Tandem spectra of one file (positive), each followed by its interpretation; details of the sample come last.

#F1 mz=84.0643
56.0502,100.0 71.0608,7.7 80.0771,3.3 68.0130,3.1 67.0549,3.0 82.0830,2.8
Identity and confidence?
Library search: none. No formula scored well. Elutes at 353 s.

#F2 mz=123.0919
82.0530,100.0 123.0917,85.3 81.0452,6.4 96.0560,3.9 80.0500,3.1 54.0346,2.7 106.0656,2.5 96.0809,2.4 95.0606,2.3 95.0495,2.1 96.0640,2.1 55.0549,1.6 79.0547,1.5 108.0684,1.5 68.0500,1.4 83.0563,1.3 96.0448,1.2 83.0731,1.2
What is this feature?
Ion C7H11N2+, likely [M+H]+ of C7H10N2; structure open. Elutes at 677 s.
Assigned peaks: m/z 123.0917 C7H11N2+ (precursor); m/z 81.0452 C4H5N2+
Ranked candidates for C7H10N2 [M+H]+: N-prop-2-enyl-1H-pyrrol-2-amine, C=CCNc1ccc[nH]1: 0.13; N-prop-2-enyl-1H-pyrrol-3-amine, C=CCNc1cc[nH]c1: 0.11; N-prop-2-enylpyrrol-1-amine, C=CCNn1cccc1: 0.04; not listed: 0.72

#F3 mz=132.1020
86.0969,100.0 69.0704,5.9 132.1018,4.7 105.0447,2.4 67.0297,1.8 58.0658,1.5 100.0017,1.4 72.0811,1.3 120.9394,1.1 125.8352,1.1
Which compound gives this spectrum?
Tentatively Isoleucine, CCC(C)C(N)C(=O)O or a related isomer (C6H13NO2, [M+H]+). Likely class: Carboxylic acids and derivatives. Elutes at 614 s.
Assigned peaks: m/z 132.1018 C6H14NO2+ (precursor); m/z 86.0969 C5H12N+; m/z 69.0704 C5H9+
Ranked candidates for C6H13NO2 [M+H]+: Isoleucine, CCC(C)C(N)C(=O)O: 0.53; Leucine, CC(C)CC(N)C(=O)O: 0.09; Norleucine, CCCCC(N)C(=O)O: 0.03; not listed: 0.35

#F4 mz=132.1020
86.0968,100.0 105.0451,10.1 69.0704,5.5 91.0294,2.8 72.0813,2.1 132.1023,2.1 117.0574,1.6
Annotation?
Tentatively Isoleucine, CCC(C)C(N)C(=O)O or a related isomer (C6H13NO2, [M+H]+). Likely class: Carboxylic acids and derivatives. Elutes at 678 s.
Assigned peaks: m/z 132.1023 C6H14NO2+ (precursor); m/z 86.0968 C5H12N+; m/z 69.0704 C5H9+
Ranked candidates for C6H13NO2 [M+H]+: Isoleucine, CCC(C)C(N)C(=O)O: 0.53; Leucine, CC(C)CC(N)C(=O)O: 0.09; Norleucine, CCCCC(N)C(=O)O: 0.03; not listed: 0.35

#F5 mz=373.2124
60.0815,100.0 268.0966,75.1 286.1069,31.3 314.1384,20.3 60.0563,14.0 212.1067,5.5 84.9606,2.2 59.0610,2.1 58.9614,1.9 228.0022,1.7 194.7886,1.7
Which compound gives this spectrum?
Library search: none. Candidate ion formulas, none certain: C21H29N2O4+ (score 0.52, explains 57%). If right, neutral C21H28N2O4, [M+H]+. Assuming C21H29N2O4+: assigned ions: 314.1384 C18H20NO4+, 286.1069 C16H16NO4+, 212.1067 C14H14NO+, 60.0815 C3H10N+. Losses from the precursor: C3H9N to 314.1384. Elutes at 332 s.

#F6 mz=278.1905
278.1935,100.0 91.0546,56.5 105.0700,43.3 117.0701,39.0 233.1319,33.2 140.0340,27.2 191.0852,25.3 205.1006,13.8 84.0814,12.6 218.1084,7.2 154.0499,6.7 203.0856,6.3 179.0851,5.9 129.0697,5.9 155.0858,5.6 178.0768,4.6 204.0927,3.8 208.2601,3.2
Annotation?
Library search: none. Candidate ion formulas, none certain: C20H24N+ (score 0.96, explains 75%). If right, neutral C20H23N, [M+H]+. Assuming C20H24N+: fragments: 233.1319 C18H17+, 205.1006 C16H13+, 191.0852 C15H11+, 179.0851 C14H11+, 155.0858 C12H11+, 129.0697 C10H9+, 117.0701 C9H9+, 105.0700 C8H9+, 91.0546 C7H7+, 84.0814 C5H10N+. Losses from the precursor: C2H7N to 233.1319. Elutes at 599 s.

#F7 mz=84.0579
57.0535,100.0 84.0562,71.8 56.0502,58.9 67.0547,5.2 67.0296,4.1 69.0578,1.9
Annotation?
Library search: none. No formula scored well. Low-mass fragments fit 67.0547 C5H7+, 56.0502 C3H6N+. Elutes at 611 s.

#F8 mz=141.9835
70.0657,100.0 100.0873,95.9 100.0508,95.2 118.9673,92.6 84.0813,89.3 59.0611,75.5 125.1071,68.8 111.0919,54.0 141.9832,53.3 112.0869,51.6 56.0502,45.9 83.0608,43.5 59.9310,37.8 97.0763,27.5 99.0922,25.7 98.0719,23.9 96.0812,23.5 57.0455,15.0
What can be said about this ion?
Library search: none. No formula scored well. Elutes at 627 s.

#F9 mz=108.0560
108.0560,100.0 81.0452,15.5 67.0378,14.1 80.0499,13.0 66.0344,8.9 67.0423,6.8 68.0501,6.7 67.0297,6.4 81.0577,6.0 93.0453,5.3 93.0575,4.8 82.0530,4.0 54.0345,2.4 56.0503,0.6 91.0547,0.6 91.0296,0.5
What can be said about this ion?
The ion is C5H6N3+. Elutes at 642 s.

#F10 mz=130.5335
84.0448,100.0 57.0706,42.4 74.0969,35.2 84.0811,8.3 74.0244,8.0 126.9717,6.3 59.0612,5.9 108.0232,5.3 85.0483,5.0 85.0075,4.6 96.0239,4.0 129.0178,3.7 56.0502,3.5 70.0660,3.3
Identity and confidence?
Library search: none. No formula scored well. Elutes at 511 s.

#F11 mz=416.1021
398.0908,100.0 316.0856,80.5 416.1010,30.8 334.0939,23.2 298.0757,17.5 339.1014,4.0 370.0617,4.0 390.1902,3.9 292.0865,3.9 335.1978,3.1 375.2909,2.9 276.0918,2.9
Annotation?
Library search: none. Candidate ion formulas, none certain: C17H24NO7P2+ (score 0.51, explains 82%). If right, neutral C17H23NO7P2, [M+H]+. Assuming C17H24NO7P2+: assigned ions: 398.0908 C17H22NO6P2+, 370.0617 C15H18NO6P2+, 316.0856 C13H20NO4P2+, 298.0757 C13H18NO3P2+. Elutes at 330 s.

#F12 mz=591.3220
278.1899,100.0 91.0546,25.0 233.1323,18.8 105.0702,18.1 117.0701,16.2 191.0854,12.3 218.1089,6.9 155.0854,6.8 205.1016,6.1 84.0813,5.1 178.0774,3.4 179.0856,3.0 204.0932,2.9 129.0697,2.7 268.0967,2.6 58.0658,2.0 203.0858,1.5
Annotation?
Tentative composition C38H43N2O4+. Elutes at 331 s.
Assigned peaks: m/z 278.1899 C20H24N+; m/z 233.1323 C18H17+; m/z 205.1016 C16H13+; m/z 191.0854 C15H11+; m/z 155.0854 C12H11+; m/z 117.0701 C9H9+; m/z 105.0702 C8H9+; m/z 91.0546 C7H7+; m/z 84.0813 C5H10N+

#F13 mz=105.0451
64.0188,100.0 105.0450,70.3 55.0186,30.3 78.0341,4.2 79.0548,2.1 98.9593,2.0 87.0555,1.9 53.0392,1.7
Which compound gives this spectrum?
Tentative composition C6H5N2+. This scan alone may not settle the call. Elutes at 620 s.
Assigned peaks: m/z 105.0450 C6H5N2+ (precursor); m/z 78.0341 C5H4N+; m/z 64.0188 C4H2N+

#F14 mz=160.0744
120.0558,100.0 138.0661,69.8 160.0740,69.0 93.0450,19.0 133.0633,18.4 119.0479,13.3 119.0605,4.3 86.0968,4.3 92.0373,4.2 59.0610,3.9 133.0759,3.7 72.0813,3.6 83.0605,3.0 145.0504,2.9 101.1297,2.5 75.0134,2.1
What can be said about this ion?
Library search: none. No formula scored well. Losses from the precursor: HCN to 133.0633. Low-mass fragments fit 120.0558 C6H6N3+, 93.0450 C5H5N2+. Elutes at 580 s.

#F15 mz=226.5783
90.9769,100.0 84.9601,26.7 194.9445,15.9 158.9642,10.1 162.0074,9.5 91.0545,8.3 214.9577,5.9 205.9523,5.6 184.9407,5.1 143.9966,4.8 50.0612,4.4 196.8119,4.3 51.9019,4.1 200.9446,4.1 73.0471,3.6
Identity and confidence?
Likely inorganic or metal-containing ion. Elutes at 364 s.

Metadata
MS platform: Q Exactive Plus
Preparation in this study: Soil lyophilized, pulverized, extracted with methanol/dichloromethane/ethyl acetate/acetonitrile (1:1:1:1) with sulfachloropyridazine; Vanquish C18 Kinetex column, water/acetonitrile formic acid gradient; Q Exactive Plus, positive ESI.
This injection: extract: methanol/dichloromethane/ethyl acetate/acetonitrile 1:1:1:1; run type: standard; method: C18 reverse phase, positive mode, Q Exactive Plus
Data set: Universtiy of Oklahoma USA soils 2019
